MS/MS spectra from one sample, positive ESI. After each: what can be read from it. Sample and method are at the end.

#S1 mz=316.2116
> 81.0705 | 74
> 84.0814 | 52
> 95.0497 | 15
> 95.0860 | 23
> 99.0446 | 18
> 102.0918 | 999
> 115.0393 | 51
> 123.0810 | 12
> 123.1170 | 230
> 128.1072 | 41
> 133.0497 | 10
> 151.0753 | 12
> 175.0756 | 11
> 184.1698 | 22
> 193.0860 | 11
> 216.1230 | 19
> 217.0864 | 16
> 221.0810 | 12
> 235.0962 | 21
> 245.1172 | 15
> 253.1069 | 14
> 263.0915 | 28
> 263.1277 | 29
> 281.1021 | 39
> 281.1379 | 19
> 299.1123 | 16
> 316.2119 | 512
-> Ion C16H30NO5+, likely [M+H]+ of C16H29NO5; structure open. Likely class: Fatty Acyls. RT 3.3 min.
Ranked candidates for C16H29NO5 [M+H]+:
COC(=O)CCC(=O)OCCN1C(C)(C)CC(O)CC1(C)C 0.11
CC1(C)CC(OC(=O)CCCC(=O)O)CC(C)(C)N1CCO (in silico) 0.03
COC(=O)CCC(=O)OC1CC(C)(C)N(CCO)C(C)(C)C1 (in silico) 0.03
none of these 0.83
Fragment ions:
81.0705 = C6H9+
84.0814 = C5H10N+
102.0918 = C5H12NO+
115.0393 = C5H7O3+
123.1170 = C9H15+
128.1072 = C7H14NO+
316.2119 = C16H30NO5+ (precursor)

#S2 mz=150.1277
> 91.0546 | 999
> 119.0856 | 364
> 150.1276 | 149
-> Ion formula C10H16N+; adduct and structure open. Likely class: Benzene and substituted derivatives. RT 3.3 min.
Fragment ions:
91.0546 = C7H7+ loss of C3H9N
119.0856 = C9H11+ loss of CH5N
150.1276 = C10H16N+ (precursor)

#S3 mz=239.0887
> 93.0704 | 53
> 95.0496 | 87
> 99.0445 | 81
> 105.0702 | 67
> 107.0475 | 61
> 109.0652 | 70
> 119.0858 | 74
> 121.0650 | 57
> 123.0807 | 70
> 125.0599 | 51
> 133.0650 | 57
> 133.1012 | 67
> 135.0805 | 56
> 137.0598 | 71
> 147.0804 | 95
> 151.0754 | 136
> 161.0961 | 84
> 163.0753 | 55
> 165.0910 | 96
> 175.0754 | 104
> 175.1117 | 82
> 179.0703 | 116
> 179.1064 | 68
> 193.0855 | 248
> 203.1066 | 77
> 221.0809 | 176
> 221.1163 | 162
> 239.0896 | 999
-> Ion formula probably C10H16NaO5+. RT 3.4 min.
Fragment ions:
93.0704 = C7H9+
95.0496 = C6H7O+
99.0445 = C5H7O2+
105.0702 = C8H9+
107.0475 = C5H8NaO+
109.0652 = C7H9O+
119.0858 = C9H11+
121.0650 = C8H9O+
125.0599 = C7H9O2+
133.0650 = C9H9O+
137.0598 = C8H9O2+
147.0804 = C10H11O+ loss of H5NaO4
151.0754 = C9H11O2+ loss of CH5NaO3
163.0753 = C10H11O2+ loss of H5NaO3
165.0910 = C10H13O2+ loss of H3NaO3
179.0703 = C10H11O3+ loss of H5NaO2
239.0896 = C10H16NaO5+ (precursor)

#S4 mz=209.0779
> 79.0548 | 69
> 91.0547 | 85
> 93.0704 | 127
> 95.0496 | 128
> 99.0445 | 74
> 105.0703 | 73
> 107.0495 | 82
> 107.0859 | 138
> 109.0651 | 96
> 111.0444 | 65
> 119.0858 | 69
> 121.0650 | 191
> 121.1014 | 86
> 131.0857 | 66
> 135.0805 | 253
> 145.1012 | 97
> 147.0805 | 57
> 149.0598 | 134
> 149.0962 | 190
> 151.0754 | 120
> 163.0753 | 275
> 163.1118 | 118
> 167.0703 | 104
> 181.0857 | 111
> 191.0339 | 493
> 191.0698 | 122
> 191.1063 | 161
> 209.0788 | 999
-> Ion C9H14NaO4+, likely [M+Na]+ of C9H14O4; structure open. Another ion of the same compound would help confirm this. RT 3.4 min.
Fragment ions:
79.0548 = C6H7+
91.0547 = C7H7+
93.0704 = C7H9+
95.0496 = C6H7O+
99.0445 = C5H7O2+
105.0703 = C8H9+
107.0495 = C7H7O+
107.0859 = C8H11+
109.0651 = C7H9O+
111.0444 = C6H7O2+ loss of C3H7NaO2
121.0650 = C8H9O+ loss of CH5NaO3
149.0598 = C9H9O2+ loss of H5NaO2
151.0754 = C9H11O2+ loss of H3NaO2
167.0703 = C9H11O3+ loss of H3NaO
209.0788 = C9H14NaO4+ (precursor)

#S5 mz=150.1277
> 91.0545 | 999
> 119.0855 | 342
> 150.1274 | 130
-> Ion formula C10H16N+; adduct and structure open. Likely class: Benzene and substituted derivatives. RT 3.4 min.
Fragment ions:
91.0545 = C7H7+ loss of C3H9N
119.0855 = C9H11+ loss of CH5N
150.1274 = C10H16N+ (precursor)

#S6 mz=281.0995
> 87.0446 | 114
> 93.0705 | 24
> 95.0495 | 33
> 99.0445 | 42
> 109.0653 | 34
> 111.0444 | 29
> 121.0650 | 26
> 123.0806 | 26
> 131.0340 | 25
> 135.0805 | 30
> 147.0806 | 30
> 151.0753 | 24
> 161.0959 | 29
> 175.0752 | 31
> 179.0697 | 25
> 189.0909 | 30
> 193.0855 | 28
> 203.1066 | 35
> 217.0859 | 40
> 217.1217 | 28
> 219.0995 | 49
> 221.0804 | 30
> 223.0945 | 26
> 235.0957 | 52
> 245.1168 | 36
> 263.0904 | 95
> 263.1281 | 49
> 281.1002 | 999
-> Ion C12H18NaO6+, likely [M+Na]+ of C12H18O6; structure open. RT 3.5 min.
Fragment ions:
87.0446 = C4H7O2+
93.0705 = C7H9+
95.0495 = C6H7O+
99.0445 = C5H7O2+
109.0653 = C7H9O+
111.0444 = C6H7O2+
121.0650 = C8H9O+
131.0340 = C5H7O4+
147.0806 = C10H11O+
151.0753 = C9H11O2+
161.0959 = C11H13O+
175.0752 = C11H11O2+
179.0697 = C10H11O3+
189.0909 = C12H13O2+ loss of H5NaO4
193.0855 = C11H13O3+ loss of CH5NaO3
219.0995 = C11H16NaO3+ loss of CH2O3
221.0804 = C12H13O4+ loss of H5NaO2
223.0945 = C10H16NaO4+ loss of C2H2O2
263.0904 = C12H16NaO5+ loss of H2O
281.1002 = C12H18NaO6+ (precursor)

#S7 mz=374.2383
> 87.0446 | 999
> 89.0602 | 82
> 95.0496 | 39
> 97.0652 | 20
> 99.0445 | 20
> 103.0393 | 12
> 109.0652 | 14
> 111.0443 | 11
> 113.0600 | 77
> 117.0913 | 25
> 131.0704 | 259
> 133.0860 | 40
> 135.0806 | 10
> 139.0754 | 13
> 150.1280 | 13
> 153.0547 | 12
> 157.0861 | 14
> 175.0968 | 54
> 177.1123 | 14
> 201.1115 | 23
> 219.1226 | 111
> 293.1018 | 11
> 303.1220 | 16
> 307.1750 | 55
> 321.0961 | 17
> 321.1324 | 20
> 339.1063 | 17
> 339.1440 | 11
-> Ion formula probably C15H36NO9+. RT 3.5 min.
Ranked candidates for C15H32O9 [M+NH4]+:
COC(O)COCCOCCOCCOCCOCCOCCO 0.41
none of these 0.59
Fragment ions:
87.0446 = C4H7O2+
89.0602 = C4H9O2+
113.0600 = C6H9O2+
131.0704 = C6H11O3+
175.0968 = C8H15O4+
307.1750 = C14H27O7+ loss of CH9NO2

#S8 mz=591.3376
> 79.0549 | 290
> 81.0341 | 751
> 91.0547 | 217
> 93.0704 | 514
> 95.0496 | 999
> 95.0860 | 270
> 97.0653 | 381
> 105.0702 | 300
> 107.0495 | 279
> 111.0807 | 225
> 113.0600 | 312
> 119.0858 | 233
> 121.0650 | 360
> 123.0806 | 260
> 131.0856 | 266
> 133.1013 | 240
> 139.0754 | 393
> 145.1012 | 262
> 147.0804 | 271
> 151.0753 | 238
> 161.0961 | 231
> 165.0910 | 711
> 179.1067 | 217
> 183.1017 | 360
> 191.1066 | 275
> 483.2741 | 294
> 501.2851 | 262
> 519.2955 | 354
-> Ion formula probably C29H51O12+. Another ion of the same compound would help confirm this. RT 3.5 min.
Fragment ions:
79.0549 = C6H7+
81.0341 = C5H5O+
91.0547 = C7H7+
93.0704 = C7H9+
95.0496 = C6H7O+
95.0860 = C7H11+
97.0653 = C6H9O+
105.0702 = C8H9+
107.0495 = C7H7O+
111.0807 = C7H11O+
113.0600 = C6H9O2+
119.0858 = C9H11+
121.0650 = C8H9O+
131.0856 = C10H11+
139.0754 = C8H11O2+
145.1012 = C11H13+
147.0804 = C10H11O+
151.0753 = C9H11O2+
161.0961 = C11H13O+
165.0910 = C10H13O2+
179.1067 = C11H15O2+
183.1017 = C10H15O3+
191.1066 = C12H15O2+
501.2851 = C29H41O7+ loss of H10O5
519.2955 = C29H43O8+ loss of H8O4

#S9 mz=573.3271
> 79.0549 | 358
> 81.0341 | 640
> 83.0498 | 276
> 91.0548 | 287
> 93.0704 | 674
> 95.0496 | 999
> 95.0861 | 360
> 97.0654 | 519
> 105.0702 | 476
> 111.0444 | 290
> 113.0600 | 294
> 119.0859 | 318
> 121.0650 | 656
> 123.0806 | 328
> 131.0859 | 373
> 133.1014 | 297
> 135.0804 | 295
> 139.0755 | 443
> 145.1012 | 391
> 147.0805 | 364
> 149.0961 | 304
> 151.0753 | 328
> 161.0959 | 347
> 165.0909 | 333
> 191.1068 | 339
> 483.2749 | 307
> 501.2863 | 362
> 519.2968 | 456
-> Ion C29H49O11+, likely [M+H]+ of C29H48O11; structure open. RT 3.5 min.
Fragment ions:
79.0549 = C6H7+
81.0341 = C5H5O+
83.0498 = C5H7O+
91.0548 = C7H7+
93.0704 = C7H9+
95.0496 = C6H7O+
95.0861 = C7H11+
97.0654 = C6H9O+
105.0702 = C8H9+
111.0444 = C6H7O2+
113.0600 = C6H9O2+
119.0859 = C9H11+
121.0650 = C8H9O+
131.0859 = C10H11+
139.0755 = C8H11O2+
145.1012 = C11H13+
147.0805 = C10H11O+
151.0753 = C9H11O2+
161.0959 = C11H13O+
165.0909 = C10H13O2+
191.1068 = C12H15O2+
483.2749 = C29H39O6+ loss of H10O5
501.2863 = C29H41O7+ loss of H8O4
519.2968 = C29H43O8+ loss of 3 H2O

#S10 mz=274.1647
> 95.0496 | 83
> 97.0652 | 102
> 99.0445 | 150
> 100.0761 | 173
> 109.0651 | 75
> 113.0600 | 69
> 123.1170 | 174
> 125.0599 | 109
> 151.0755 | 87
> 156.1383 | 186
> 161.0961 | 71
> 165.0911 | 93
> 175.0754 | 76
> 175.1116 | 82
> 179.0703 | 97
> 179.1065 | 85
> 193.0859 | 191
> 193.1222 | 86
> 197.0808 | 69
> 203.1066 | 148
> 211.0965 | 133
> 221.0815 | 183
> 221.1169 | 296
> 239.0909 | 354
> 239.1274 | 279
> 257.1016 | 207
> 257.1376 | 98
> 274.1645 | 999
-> Ion formula probably C13H24NO5+. RT 3.6 min.
Fragment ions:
95.0496 = C6H7O+
97.0652 = C6H9O+
99.0445 = C5H7O2+
109.0651 = C7H9O+
113.0600 = C6H9O2+
123.1170 = C9H15+
125.0599 = C7H9O2+
156.1383 = C9H18NO+
161.0961 = C11H13O+
165.0911 = C10H13O2+
175.0754 = C11H11O2+ loss of C2H13NO3
175.1116 = C12H15O+ loss of CH9NO4
179.0703 = C10H11O3+ loss of C3H13NO2
179.1065 = C11H15O2+ loss of C2H9NO3
193.0859 = C11H13O3+ loss of C2H11NO2
193.1222 = C12H17O2+ loss of CH7NO3
197.0808 = C10H13O4+ loss of C3H11NO
203.1066 = C13H15O2+ loss of H9NO3
211.0965 = C11H15O4+ loss of C2H9NO
221.1169 = C13H17O3+ loss of 2 H2O + NH3
239.1274 = C13H19O4+ loss of H2O + NH3
274.1645 = C13H24NO5+ (precursor)

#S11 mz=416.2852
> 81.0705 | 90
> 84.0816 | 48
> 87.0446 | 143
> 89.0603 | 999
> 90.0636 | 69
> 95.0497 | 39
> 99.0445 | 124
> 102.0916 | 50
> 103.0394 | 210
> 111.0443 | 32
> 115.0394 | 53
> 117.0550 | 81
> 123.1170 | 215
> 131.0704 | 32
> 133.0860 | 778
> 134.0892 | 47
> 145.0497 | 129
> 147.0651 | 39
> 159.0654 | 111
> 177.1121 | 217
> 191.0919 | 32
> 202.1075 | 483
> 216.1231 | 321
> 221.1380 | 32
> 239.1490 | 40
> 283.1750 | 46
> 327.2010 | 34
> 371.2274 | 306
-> Ion formula probably C18H42NO9+. Likely class: Organooxygen compounds. A better scan would help confirm this. RT 3.6 min.
Fragment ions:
81.0705 = C6H9+
87.0446 = C4H7O2+
89.0603 = C4H9O2+
99.0445 = C5H7O2+
103.0394 = C4H7O3+
115.0394 = C5H7O3+
117.0550 = C5H9O3+
123.1170 = C9H15+
145.0497 = C6H9O4+
159.0654 = C7H11O4+
177.1121 = C8H17O4+
202.1075 = C9H16NO4+
216.1231 = C10H18NO4+
283.1750 = C12H27O7+
371.2274 = C16H35O9+ loss of C2H7N

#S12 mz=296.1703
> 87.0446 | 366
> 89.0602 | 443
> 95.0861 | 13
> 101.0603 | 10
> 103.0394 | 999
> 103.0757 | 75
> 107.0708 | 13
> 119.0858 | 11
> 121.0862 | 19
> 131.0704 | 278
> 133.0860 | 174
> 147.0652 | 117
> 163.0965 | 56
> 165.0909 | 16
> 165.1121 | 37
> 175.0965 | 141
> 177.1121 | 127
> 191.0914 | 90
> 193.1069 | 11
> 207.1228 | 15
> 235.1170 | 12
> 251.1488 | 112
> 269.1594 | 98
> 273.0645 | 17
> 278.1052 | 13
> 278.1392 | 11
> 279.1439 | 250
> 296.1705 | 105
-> [M+NH4]+ of C12H22O7; best candidate, uncertain: 1,4,7,10,13,16-hexaoxacyclooctadecan-2-one, O=C1COCCOCCOCCOCCOCCO1. RT 3.6 min.
Ranked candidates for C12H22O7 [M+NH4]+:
1,4,7,10,13,16-hexaoxacyclooctadecan-2-one, O=C1COCCOCCOCCOCCOCCO1 0.66
none of these 0.34
Fragment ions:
87.0446 = C4H7O2+
89.0602 = C4H9O2+
103.0394 = C4H7O3+
103.0757 = C5H11O2+
131.0704 = C6H11O3+
147.0652 = C6H11O4+
163.0965 = C7H15O4+
175.0965 = C8H15O4+
177.1121 = C8H17O4+
191.0914 = C8H15O5+
251.1488 = C11H23O6+ loss of CH3NO
269.1594 = C11H25O7+ loss of HCN
279.1439 = C12H23O7+ loss of NH3
296.1705 = C12H26NO7+ (precursor)

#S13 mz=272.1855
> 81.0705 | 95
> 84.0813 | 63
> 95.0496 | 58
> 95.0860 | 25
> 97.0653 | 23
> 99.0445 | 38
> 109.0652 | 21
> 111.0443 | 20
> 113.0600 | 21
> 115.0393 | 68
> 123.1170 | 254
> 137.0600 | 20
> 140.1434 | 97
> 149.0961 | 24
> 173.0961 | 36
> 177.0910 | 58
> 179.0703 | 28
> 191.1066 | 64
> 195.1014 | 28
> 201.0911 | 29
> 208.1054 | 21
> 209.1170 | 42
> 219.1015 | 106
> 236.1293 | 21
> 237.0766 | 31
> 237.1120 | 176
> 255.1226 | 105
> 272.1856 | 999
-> Ion C14H26NO4+, likely [M+H]+ of C14H25NO4; structure open. RT 3.7 min.
Ranked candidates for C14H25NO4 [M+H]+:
CC1(C)CC(OC(=O)CCCC(=O)O)CC(C)(C)N1 0.09
COC(=O)CCC(=O)OC1CC(C)(C)NC(C)(C)C1 0.06
none of these 0.85
Fragment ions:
81.0705 = C6H9+
84.0813 = C5H10N+
95.0496 = C6H7O+
95.0860 = C7H11+
97.0653 = C6H9O+
99.0445 = C5H7O2+
109.0652 = C7H9O+
111.0443 = C6H7O2+
113.0600 = C6H9O2+
115.0393 = C5H7O3+
123.1170 = C9H15+
137.0600 = C8H9O2+
140.1434 = C9H18N+
173.0961 = C12H13O+ loss of C2H13NO3
177.0910 = C11H13O2+ loss of C3H13NO2
191.1066 = C12H15O2+ loss of C2H11NO2
195.1014 = C11H15O3+ loss of C3H11NO
209.1170 = C12H17O3+ loss of C2H9NO
272.1856 = C14H26NO4+ (precursor)

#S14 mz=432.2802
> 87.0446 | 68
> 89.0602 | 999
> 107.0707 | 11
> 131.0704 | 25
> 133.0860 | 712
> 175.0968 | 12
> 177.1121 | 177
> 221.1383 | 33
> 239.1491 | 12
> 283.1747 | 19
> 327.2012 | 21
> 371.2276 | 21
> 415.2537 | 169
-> Likely Nonaethylene glycol, OCCOCCOCCOCCOCCOCCOCCOCCOCCO (C18H38O10, [M+NH4]+). Likely class: Organooxygen compounds. RT 3.7 min.
Ranked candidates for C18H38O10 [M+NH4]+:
Nonaethylene glycol, OCCOCCOCCOCCOCCOCCOCCOCCOCCO 0.88
none of these 0.12
Fragment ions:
87.0446 = C4H7O2+
89.0602 = C4H9O2+
177.1121 = C8H17O4+
415.2537 = C18H39O10+ loss of NH3

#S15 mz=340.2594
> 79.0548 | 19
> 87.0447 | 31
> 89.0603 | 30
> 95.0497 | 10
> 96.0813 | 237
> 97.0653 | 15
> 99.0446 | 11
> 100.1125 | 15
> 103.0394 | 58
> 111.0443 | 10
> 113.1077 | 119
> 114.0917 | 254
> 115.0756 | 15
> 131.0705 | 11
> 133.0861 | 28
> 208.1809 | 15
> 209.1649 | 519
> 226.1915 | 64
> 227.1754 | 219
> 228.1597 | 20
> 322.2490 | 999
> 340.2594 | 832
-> Likely O=C1CCCCCNC(=O)CCCCCNC(=O)CCCCCN1 (C18H33N3O3, [M+H]+). Likely class: Lactams. RT 3.7 min.
Ranked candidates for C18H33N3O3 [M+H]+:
O=C1CCCCCNC(=O)CCCCCNC(=O)CCCCCN1 0.75
none of these 0.25
Fragment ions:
96.0813 = C6H10N+
103.0394 = C4H7O3+
113.1077 = C6H13N2+
114.0917 = C6H12NO+
209.1649 = C12H21N2O+
226.1915 = C12H24N3O+
227.1754 = C12H23N2O2+
322.2490 = C18H32N3O2+ loss of H2O
340.2594 = C18H34N3O3+ (precursor)

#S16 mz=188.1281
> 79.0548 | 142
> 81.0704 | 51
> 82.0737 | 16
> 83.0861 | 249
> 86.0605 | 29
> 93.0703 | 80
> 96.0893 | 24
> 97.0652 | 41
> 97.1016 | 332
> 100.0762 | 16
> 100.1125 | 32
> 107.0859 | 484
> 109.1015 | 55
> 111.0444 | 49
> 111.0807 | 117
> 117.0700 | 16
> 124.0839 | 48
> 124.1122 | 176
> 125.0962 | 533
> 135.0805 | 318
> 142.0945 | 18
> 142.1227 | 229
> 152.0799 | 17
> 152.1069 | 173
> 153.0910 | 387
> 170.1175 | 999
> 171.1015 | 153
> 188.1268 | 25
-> [M+H]+ of C9H17NO3; best candidate, uncertain: 9-amino-9-oxononanoic acid, NC(=O)CCCCCCCC(=O)O. Likely class: Fatty Acyls. RT 3.8 min.
Ranked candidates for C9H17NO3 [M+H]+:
9-amino-9-oxononanoic acid, NC(=O)CCCCCCCC(=O)O 0.53
8-amino-7-oxononanoic acid, CC(N)C(=O)CCCCCC(=O)O 0.07
8-amino-2-methyl-8-oxooctanoic acid, CC(CCCCCC(N)=O)C(=O)O 0.05
none of these 0.35
Fragment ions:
79.0548 = C6H7+
81.0704 = C6H9+
83.0861 = C6H11+
93.0703 = C7H9+ loss of C2H9NO3
97.0652 = C6H9O+ loss of C3H9NO2
97.1016 = C7H13+ loss of C2H5NO3
107.0859 = C8H11+ loss of CH7NO3
109.1015 = C8H13+ loss of CH5NO3
111.0444 = C6H7O2+ loss of C3H11NO
111.0807 = C7H11O+ loss of C2H7NO2
124.1122 = C8H14N+ loss of CH2O2 + H2O
125.0962 = C8H13O+ loss of CH5NO2
142.1227 = C8H16NO+ loss of CH2O2
152.1069 = C9H14NO+ loss of 2 H2O
153.0910 = C9H13O2+ loss of H2O + NH3
170.1175 = C9H16NO2+ loss of H2O
171.1015 = C9H15O3+ loss of NH3
188.1268 = C9H18NO3+ (precursor)

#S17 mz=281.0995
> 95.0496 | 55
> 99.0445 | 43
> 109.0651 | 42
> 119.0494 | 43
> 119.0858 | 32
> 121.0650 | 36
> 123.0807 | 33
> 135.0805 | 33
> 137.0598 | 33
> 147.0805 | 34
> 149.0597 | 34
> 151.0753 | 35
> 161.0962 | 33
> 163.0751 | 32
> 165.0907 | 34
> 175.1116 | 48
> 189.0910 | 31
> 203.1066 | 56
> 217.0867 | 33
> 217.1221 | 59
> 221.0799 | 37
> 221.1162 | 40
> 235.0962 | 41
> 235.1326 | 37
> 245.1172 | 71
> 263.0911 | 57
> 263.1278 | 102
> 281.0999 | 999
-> Ion formula C12H18NaO6+; adduct and structure open. Another ion of the same compound would help confirm this. RT 4.0 min.
Fragment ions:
95.0496 = C6H7O+
99.0445 = C5H7O2+
109.0651 = C7H9O+
119.0494 = C8H7O+
119.0858 = C9H11+
121.0650 = C8H9O+
137.0598 = C8H9O2+
147.0805 = C10H11O+
149.0597 = C9H9O2+
151.0753 = C9H11O2+
161.0962 = C11H13O+
163.0751 = C10H11O2+
165.0907 = C10H13O2+
189.0910 = C12H13O2+ loss of H5NaO4
221.0799 = C10H14NaO4+ loss of C2H4O2
281.0999 = C12H18NaO6+ (precursor)

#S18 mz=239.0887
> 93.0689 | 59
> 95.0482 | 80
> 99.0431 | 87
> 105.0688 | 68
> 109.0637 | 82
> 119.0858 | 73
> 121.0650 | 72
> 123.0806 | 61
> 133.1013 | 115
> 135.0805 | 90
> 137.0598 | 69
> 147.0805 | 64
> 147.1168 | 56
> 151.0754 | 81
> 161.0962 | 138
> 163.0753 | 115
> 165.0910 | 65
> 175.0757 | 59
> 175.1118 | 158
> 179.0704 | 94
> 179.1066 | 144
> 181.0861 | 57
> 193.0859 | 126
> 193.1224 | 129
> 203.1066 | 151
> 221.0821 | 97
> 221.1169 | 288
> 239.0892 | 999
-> Ion formula C10H16NaO5+; adduct and structure open. Another ion of the same compound would help confirm this. RT 4.1 min.

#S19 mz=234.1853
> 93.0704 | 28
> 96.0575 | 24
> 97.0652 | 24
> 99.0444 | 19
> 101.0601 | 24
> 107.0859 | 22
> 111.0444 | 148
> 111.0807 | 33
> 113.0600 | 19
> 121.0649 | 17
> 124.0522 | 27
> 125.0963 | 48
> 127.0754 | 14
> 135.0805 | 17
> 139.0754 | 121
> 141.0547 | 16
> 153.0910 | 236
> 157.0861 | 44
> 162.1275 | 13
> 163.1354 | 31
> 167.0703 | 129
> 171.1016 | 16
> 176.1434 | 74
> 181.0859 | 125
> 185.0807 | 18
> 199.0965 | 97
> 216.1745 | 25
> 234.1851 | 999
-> Ion C15H24NO+, likely [M+H]+ of C15H23NO; structure open. RT 4.1 min.

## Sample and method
Organism listed for the study: Lingulodinium
Mass spectrometer: Q Exactive
Material: sea spray aerosol (PPL extracted)
Method: positive mode
Setting: coastal pier, red tide bloom
Dataset: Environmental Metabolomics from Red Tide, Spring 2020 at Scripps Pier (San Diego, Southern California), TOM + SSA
